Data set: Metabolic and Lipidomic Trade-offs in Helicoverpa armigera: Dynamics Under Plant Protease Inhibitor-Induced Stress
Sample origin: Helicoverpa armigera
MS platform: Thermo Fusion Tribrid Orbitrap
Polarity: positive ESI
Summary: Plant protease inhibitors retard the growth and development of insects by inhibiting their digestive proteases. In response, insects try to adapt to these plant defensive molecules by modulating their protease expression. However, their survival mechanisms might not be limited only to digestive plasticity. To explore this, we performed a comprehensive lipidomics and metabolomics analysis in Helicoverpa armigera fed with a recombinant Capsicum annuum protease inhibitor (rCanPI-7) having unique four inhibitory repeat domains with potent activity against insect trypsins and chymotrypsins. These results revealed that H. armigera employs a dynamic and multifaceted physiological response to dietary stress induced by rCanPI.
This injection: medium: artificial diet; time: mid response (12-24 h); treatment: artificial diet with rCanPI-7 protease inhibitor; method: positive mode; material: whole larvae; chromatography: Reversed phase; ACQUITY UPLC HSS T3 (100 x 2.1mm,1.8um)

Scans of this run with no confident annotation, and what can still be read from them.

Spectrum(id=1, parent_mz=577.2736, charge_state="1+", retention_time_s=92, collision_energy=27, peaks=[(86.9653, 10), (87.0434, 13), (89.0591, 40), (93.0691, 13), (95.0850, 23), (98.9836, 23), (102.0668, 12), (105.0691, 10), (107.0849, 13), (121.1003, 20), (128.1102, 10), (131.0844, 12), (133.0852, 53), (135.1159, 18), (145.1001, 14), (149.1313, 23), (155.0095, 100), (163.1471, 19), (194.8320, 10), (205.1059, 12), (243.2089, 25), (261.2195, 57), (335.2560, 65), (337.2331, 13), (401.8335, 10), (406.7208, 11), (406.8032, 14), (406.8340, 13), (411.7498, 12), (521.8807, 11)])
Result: Best ion formula, uncertain: C27H46O11P+. A better scan would help confirm this. (p = 0.77)

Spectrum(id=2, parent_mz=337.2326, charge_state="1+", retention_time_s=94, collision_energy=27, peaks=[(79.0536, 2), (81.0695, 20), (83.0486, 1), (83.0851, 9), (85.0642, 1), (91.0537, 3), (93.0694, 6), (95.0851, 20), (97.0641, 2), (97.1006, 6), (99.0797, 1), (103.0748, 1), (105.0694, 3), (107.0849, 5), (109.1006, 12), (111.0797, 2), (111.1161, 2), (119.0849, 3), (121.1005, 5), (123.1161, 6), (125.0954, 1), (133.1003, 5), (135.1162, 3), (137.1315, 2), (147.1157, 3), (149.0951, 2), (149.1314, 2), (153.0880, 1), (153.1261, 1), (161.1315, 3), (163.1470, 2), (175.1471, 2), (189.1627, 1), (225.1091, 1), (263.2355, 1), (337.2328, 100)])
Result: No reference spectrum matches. Formula: undetermined. Low-mass fragments fit 109.1006 C8H13+, 95.0851 C7H11+, 81.0695 C6H9+.

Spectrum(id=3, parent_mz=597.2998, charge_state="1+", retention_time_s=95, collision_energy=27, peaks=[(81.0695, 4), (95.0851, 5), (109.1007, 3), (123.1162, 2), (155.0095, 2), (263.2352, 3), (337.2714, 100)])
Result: Fragments: 337.2714 C21H37O3+, 95.0851 C7H11+. Likely the lipid LPI 18:2 (C27H49O12P, [M+H]+). (p = 0.73)

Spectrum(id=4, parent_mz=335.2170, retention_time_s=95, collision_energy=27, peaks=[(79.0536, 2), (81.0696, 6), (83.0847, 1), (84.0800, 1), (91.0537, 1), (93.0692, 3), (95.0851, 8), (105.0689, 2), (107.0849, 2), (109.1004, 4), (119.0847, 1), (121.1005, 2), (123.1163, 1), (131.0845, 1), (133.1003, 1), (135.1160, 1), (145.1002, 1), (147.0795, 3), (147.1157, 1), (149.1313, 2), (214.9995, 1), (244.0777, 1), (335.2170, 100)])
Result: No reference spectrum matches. Formula: undetermined. Low-mass fragments fit 107.0849 C8H11+, 95.0851 C7H11+, 81.0696 C6H9+.

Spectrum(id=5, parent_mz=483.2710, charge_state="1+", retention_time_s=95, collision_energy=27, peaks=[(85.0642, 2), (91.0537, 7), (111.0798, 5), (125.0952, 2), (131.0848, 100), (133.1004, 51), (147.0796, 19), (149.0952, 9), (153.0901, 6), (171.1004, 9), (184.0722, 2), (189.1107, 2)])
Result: Best ion formula, uncertain: C22H44O9P+. This spectrum alone may not be enough to confirm it. (p = 0.65)

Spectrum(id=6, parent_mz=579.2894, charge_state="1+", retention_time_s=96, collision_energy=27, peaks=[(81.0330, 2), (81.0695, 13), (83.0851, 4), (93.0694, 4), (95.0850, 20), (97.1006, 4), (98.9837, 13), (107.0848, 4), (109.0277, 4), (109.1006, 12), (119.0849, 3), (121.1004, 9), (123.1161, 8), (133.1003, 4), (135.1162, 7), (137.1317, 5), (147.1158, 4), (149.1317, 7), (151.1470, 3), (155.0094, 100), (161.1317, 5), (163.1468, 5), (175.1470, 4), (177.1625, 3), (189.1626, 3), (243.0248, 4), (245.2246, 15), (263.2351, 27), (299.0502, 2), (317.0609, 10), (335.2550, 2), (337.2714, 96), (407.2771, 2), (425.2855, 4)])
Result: Peaks explained: 337.2714 C21H37O3+, 155.0094 C3H8O5P+. Best ion formula, uncertain: C27H48O11P+. (p = 0.81)

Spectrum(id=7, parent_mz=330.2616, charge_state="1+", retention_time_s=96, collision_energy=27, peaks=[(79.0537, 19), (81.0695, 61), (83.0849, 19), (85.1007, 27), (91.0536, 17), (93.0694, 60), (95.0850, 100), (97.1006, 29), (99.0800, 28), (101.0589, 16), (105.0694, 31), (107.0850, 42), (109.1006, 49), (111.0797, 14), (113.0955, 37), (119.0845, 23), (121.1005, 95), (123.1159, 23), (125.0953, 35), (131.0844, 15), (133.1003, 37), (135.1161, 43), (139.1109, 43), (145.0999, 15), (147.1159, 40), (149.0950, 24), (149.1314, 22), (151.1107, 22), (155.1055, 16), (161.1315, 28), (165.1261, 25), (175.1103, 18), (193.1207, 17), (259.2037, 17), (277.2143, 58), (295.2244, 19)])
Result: Best ion formula, uncertain: C18H36NO4+. Another ion of the same compound would help confirm this. (p = 0.76)

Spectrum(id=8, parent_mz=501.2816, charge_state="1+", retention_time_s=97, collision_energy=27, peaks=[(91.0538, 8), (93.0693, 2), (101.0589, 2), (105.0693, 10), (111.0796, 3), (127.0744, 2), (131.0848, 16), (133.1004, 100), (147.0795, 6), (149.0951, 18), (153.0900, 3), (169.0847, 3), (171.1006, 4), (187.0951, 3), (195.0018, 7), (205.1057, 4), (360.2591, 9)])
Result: Composition C25H43NO7P+; not identified further. Likely class: Glycerophospholipids. What was isolated is the M+1 isotope of that ion. (p = 0.93)

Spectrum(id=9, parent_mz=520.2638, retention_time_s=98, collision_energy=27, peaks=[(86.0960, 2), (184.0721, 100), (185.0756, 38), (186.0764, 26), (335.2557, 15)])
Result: Peaks explained: 335.2557 C21H35O3+, 184.0721 C5H15NO4P+. A weak lead: LPS 18:3, C24H42NO9P, [M+H]+. (p = 0.54) The spectrum may be mixed.

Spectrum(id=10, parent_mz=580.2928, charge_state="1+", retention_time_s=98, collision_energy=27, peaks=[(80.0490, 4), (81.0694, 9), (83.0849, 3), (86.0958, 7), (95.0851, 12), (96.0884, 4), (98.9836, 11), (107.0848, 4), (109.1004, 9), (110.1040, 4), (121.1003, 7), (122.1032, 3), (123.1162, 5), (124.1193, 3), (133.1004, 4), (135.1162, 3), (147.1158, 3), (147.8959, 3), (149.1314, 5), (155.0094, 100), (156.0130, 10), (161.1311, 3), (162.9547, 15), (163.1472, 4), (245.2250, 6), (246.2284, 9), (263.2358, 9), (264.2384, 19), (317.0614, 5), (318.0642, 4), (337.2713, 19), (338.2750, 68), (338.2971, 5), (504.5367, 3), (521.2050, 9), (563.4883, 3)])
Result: Best ion formula, uncertain: C27H48O11P+. What was isolated is the M+1 isotope of that ion. (p = 0.74)

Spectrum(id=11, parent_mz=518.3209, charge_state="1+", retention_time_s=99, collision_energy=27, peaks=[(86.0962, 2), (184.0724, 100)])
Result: A weak lead: LPC 18:3, C26H48NO7P, [M+H]+. Another ion of the same compound would help confirm this. (p = 0.59)

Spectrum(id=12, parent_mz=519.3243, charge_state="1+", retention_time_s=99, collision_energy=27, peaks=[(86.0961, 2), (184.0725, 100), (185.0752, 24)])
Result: Best ion formula, uncertain: C26H49NO7P+. What was isolated is the M+1 isotope of that ion. (p = 0.60)

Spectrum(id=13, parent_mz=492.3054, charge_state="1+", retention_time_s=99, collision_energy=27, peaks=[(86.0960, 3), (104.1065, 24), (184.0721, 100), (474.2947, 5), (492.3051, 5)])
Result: A weak lead: LPC 16:2, C24H46NO7P, [M+H]+. A better scan would help confirm this. (p = 0.56)

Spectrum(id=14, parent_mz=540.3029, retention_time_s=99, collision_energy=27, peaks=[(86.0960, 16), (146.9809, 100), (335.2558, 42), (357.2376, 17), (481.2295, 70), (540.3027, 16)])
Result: Peaks explained: 481.2295 C23H39NaO7P+, 146.9809 C2H5NaO4P+, 86.0960 C5H12N+. A weak lead: LPC 18:3, C26H48NO7P, [M+Na]+. (p = 0.63)

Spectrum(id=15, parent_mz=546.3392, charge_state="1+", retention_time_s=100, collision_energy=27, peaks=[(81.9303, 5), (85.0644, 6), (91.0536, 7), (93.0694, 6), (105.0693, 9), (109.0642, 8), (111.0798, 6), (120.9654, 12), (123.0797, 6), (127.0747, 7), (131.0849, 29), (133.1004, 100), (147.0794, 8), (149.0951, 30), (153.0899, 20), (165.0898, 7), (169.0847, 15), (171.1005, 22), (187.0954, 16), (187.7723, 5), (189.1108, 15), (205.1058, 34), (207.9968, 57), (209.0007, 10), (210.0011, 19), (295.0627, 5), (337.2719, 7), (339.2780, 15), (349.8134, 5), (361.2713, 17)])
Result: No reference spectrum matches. Tentative formulas, best first: C24H53NO10P+ (96% of fragment height). Low-mass fragments fit 133.1004 C10H13+, 131.0849 C10H11+, 105.0693 C8H9+.

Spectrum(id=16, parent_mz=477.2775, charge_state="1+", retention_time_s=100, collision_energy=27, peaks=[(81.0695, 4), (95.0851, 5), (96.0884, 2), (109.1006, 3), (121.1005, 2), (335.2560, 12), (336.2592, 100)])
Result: Best ion formula, uncertain: C23H43NO7P+. What was isolated is the M+1 isotope of that ion.
